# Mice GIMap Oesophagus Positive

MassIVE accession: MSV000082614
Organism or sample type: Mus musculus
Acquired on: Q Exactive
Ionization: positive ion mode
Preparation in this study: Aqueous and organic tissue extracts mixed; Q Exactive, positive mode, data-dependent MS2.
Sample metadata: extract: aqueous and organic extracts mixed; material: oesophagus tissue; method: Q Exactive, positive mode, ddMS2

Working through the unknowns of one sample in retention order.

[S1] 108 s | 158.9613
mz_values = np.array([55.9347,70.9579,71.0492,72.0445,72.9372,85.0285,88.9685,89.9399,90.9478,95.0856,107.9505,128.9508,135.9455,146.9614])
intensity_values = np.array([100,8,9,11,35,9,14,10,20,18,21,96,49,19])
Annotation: Reads as inorganic or metal-containing ion. (p = 0.80)

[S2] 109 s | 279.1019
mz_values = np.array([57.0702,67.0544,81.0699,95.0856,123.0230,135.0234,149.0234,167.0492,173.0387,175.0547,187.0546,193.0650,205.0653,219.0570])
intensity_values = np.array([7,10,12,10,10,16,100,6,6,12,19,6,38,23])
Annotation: Ion formula probably C10H19N2O5S+. The call may need more than this one scan. (p = 0.67).
Assigned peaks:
- 57.0702 C4H9+
- 67.0544 C5H7+
- 81.0699 C6H9+
- 95.0856 C7H11+
- 149.0234 C8H5O3+
- 167.0492 C4H11N2O3S+
- 173.0387 C6H9N2O2S+
- 187.0546 C7H11N2O2S+
- 193.0650 C6H13N2O3S+
Chance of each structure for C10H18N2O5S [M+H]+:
- 0.18 gamma-Glutamylmethionine, CSCCC(NC(=O)CCC(N)C(=O)O)C(=O)O
- 0.82 none of these

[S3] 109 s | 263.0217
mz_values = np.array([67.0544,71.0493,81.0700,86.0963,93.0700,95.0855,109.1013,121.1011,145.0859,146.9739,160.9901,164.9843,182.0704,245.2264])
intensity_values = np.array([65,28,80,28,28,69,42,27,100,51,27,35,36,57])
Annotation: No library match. No confident formula. Low-mass fragments fit 95.0855 C7H11+, 93.0700 C7H9+, 81.0700 C6H9+, 71.0493 C4H7O+, 67.0544 C5H7+.
